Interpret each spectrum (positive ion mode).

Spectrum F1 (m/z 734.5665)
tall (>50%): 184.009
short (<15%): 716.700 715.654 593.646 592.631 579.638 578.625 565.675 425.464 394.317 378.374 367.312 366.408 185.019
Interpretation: The ion is C40H81NO8P+. RT = 20.7 min

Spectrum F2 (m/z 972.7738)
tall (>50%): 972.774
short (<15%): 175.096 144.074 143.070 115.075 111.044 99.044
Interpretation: Low-mass fragments fit 143.070 C7H11O3+, 115.075 C6H11O2+, 111.044 C6H7O2+, 99.044 C5H7O2+. RT = 21.0 min

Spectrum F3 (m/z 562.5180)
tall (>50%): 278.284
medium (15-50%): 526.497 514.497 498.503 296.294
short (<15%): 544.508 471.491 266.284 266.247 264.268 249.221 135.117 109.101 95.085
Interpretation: Tentatively the lipid Cer 36:3;O2 (C36H67NO3, [M+H]+). Confidence 0.67. RT = 21.2 min.
Annotated peaks: m/z 266.247 C17H32NO+; m/z 266.284 C18H36N+; m/z 278.284 C19H36N+; m/z 296.294 C19H38NO+; m/z 498.503 C35H64N+ loss of CH2O2 + H2O; m/z 514.497 C35H64NO+ loss of CH4O2; m/z 526.497 C36H64NO+ loss of 2 H2O; m/z 544.508 C36H66NO2+ loss of H2O

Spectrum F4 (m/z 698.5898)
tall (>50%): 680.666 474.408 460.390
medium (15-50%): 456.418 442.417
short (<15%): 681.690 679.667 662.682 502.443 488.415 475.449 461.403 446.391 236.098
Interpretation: The ion is C41H80NO7+. This scan alone may not settle the call. Much of the strong signal is not assigned to this ion. RT = 20.7 min

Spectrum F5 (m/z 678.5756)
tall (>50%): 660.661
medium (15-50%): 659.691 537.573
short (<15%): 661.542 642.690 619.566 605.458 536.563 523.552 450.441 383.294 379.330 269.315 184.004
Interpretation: The ion is C38H81NO6P+. This scan alone may not settle the call. RT = 20.8 min

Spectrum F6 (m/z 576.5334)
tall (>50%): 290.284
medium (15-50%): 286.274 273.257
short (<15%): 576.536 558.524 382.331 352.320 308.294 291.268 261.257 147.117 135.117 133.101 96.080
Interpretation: Likely the lipid Cer 37:3;O2 (C37H69NO3, [M+H]+). Confidence 0.86. RT = 21.3 min.
Annotated peaks: m/z 96.080 C6H10N+; m/z 133.101 C10H13+; m/z 147.117 C11H15+; m/z 273.257 C20H33+; m/z 286.274 C17H36NO2+; m/z 290.284 C20H36N+; m/z 308.294 C20H38NO+; m/z 352.320 C22H42NO2+; m/z 382.331 C23H44NO3+; m/z 558.524 C37H68NO2+ loss of H2O; m/z 576.536 C37H70NO3+ precursor

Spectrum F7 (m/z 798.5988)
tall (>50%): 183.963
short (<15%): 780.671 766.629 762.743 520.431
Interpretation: Best ion formula, uncertain: C45H85NO8P+. This scan alone may not settle the call. Confidence 0.73. RT = 21.1 min.
Annotated peaks: m/z 183.963 C2H3NO7P+

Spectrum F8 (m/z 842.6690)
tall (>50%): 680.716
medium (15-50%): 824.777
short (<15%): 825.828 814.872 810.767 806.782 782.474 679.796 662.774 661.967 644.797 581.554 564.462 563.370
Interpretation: Best ion formula, uncertain: C48H92NO10+. This scan alone may not settle the call. Much of the strong signal is not assigned to this ion. RT = 21.4 min

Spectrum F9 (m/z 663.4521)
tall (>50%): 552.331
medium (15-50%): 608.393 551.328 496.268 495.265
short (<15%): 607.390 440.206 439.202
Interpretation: The ion is C42H64O4P+. RT = 21.3 min

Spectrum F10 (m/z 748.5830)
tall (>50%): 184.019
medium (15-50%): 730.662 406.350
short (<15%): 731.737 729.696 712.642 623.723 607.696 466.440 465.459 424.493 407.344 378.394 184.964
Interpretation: The ion is C41H83NO8P+. This scan alone may not settle the call. RT = 21.4 min

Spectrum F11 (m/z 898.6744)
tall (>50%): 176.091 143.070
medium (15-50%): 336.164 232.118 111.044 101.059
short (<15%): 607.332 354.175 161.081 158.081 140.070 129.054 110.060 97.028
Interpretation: Low-mass fragments fit 161.081 C7H13O4+, 158.081 C7H12NO3+, 143.070 C7H11O3+, 140.070 C7H10NO2+, 129.054 C6H9O3+, 111.044 C6H7O2+, 101.059 C5H9O2+. RT = 20.7 min

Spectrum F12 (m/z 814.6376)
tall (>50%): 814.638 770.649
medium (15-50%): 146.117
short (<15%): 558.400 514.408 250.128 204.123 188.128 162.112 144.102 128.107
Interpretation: Mass differences fit CO2 to 770.649. Low-mass fragments fit 146.117 C7H16NO2+. RT = 21.0 min

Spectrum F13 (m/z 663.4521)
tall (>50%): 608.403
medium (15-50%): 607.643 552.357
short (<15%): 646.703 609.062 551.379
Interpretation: Best ion formula, uncertain: C42H64O4P+. This scan alone may not settle the call. RT = 21.8 min

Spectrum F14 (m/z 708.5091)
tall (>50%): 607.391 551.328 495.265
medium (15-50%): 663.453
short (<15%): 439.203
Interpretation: Candidate ion formulas, none certain: C44H71NO4P+ (100% of fragment height). Mass differences fit C2H7N to 663.453. RT = 21.5 min

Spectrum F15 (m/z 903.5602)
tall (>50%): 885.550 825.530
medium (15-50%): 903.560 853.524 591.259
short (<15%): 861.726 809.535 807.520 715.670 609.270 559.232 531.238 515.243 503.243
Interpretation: Ion C55H75N4O7+, likely [M+H]+ of C55H74N4O7; structure open. Likely class: Tetrapyrroles and derivatives. Confidence 0.90. RT = 21.1 min.
Annotated peaks: m/z 559.232 C34H31N4O4+; m/z 591.259 C35H35N4O5+; m/z 609.270 C35H37N4O6+; m/z 825.530 C53H69N4O4+ loss of C2H6O3; m/z 853.524 C54H69N4O5+ loss of CH6O2; m/z 885.550 C55H73N4O6+ loss of H2O; m/z 903.560 C55H75N4O7+ precursor

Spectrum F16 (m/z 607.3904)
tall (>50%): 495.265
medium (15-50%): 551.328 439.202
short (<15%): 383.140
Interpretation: Ion C38H56O4P+, likely [M+H]+ of C38H55O4P; structure open. Confidence 0.88. RT = 21.5 min.
Annotated peaks: m/z 383.140 C22H24O4P+; m/z 439.202 C26H32O4P+; m/z 495.265 C30H40O4P+; m/z 551.328 C34H48O4P+ loss of C4H8
Possible structures for C38H55O4P [M+H]+ (probability): CC(C)(C)c1ccc(OP(=O)(Oc2ccc(C(C)(C)C)cc2C(C)(C)C)Oc2ccc(C(C)(C)C)cc2C(C)(C)C)cc1 (in silico): 16%; (2-tert-butylphenyl) bis(2,4-ditert-butylphenyl) phosphate, CC(C)(C)c1ccc(OP(=O)(Oc2ccccc2C(C)(C)C)Oc2ccc(C(C)(C)C)cc2C(C)(C)C)c(C(C)(C)C)c1: 4%; something else: 80%

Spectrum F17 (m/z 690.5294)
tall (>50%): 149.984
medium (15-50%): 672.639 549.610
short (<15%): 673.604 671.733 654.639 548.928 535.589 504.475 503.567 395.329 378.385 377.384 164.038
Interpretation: Likely inorganic or metal-containing ion. Confidence 0.65. RT = 21.0 min

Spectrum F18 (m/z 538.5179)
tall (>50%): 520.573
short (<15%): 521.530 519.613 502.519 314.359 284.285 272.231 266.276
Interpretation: Best ion formula, uncertain: C34H68NO3+. This scan alone may not settle the call. RT = 21.2 min

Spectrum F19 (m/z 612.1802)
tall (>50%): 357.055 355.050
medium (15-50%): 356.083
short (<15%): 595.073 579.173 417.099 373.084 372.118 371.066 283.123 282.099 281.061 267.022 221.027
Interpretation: Likely siloxane background ion. This scan alone may not settle the call. Confidence 0.93. RT = 21.0 min

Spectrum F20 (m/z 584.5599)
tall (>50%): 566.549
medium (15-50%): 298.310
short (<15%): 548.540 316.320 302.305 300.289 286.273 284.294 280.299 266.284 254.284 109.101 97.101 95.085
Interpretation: Tentatively the lipid Cer 36:0;O3 (C36H73NO4, [M+H]+). Confidence 0.54. RT = 21.2 min.
Annotated peaks: m/z 266.284 C18H36N+; m/z 280.299 C19H38N+; m/z 284.294 C18H38NO+; m/z 286.273 C17H36NO2+; m/z 298.310 C19H40NO+; m/z 300.289 C18H38NO2+; m/z 548.540 C36H70NO2+ loss of 2 H2O; m/z 566.549 C36H72NO3+ loss of H2O

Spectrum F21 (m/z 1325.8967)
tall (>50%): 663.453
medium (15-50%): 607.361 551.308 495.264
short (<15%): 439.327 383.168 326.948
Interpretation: The ion is C84H127O8P2+. Another ion of the same compound would help confirm this. Much of the strong signal is not assigned to this ion. RT = 21.5 min

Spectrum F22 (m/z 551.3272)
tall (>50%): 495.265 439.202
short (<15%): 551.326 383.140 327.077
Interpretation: Ion C34H48O4P+, likely [M+H]+ of C34H47O4P; structure open. Confidence 0.75. RT = 21.5 min.
Annotated peaks: m/z 383.140 C22H24O4P+; m/z 439.202 C26H32O4P+; m/z 495.265 C30H40O4P+ loss of C4H8; m/z 551.326 C34H48O4P+ precursor
Possible structures for C34H47O4P [M+H]+ (probability): bis(2,4-ditert-butylphenyl) phenyl phosphate, CC(C)(C)c1ccc(OP(=O)(Oc2ccccc2)Oc2ccc(C(C)(C)C)cc2C(C)(C)C)c(C(C)(C)C)c1: 28%; CC(C)(C)c1ccc(OP(=O)(Oc2ccc(C(C)(C)C)cc2)Oc2ccc(C(C)(C)C)cc2C(C)(C)C)cc1 (in silico): 3%; something else: 69%

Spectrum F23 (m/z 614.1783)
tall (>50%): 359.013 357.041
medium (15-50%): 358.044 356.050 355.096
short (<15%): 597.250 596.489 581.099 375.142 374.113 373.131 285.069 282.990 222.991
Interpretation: Candidate ion formulas, none certain: C29H32N3O10S+ (88% of fragment height). RT = 21.0 min

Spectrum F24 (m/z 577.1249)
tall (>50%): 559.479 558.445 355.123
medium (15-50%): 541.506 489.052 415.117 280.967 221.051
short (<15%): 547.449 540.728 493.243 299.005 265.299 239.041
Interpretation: Likely siloxane background ion. This scan alone may not settle the call. Confidence 0.93. RT = 21.0 min

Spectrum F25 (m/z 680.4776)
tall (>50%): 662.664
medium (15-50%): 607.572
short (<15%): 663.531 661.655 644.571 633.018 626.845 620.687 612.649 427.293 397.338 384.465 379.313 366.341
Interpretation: Best ion formula, uncertain: C42H67NO4P+. Another ion of the same compound would help confirm this. Much of the strong signal is not assigned to this ion. RT = 21.5 min

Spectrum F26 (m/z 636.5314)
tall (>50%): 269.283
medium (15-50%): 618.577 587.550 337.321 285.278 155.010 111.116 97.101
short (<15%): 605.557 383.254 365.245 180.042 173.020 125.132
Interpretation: Likely the lipid PE O-30:0 (C35H74NO6P, [M+H]+). Confidence 0.89. RT = 21.4 min.
Annotated peaks: m/z 97.101 C7H13+; m/z 111.116 C8H15+; m/z 125.132 C9H17+; m/z 155.010 C3H8O5P+; m/z 173.020 C3H10O6P+; m/z 180.042 C5H11NO4P+; m/z 269.283 C18H37O+; m/z 285.278 C18H37O2+; m/z 365.245 C18H38O5P+; m/z 383.254 C18H40O6P+

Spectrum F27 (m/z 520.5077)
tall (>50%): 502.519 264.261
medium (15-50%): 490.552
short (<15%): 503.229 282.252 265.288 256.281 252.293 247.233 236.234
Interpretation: The ion is C34H66NO2+. This scan alone may not settle the call. Much of the strong signal is not assigned to this ion. RT = 21.2 min

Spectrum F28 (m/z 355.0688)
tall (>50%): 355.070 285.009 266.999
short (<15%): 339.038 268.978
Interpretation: Likely siloxane background ion. Confidence 0.95. RT = 20.8 min

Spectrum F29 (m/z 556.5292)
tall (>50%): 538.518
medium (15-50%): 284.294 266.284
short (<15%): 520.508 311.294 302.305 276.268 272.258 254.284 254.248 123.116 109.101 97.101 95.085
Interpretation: Likely the lipid Cer 34:0;O3 (C34H69NO4, [M+H]+). Confidence 0.89. RT = 21.1 min.
Annotated peaks: m/z 266.284 C18H36N+; m/z 272.258 C16H34NO2+; m/z 284.294 C18H38NO+; m/z 520.508 C34H66NO2+ loss of 2 H2O; m/z 538.518 C34H68NO3+ loss of H2O

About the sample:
Source given for the study: soil microbial community
MS platform: LTQ Orbitrap Velos Pro
Study design: Arid grassland soil was dried at 45 C for 7 days to simulate summer drought, then wet to 19% water content. The soil lipidome was profiled over the first 180 min after wet-up, compared with the dry soil at 0 min.
This injection: treatment: rewetting with water to 19% gravimetric water; material: arid grassland soil; time: 10 min after wet-up; method: LC-MS/MS positive mode, reversed-phase lipidomics
Title: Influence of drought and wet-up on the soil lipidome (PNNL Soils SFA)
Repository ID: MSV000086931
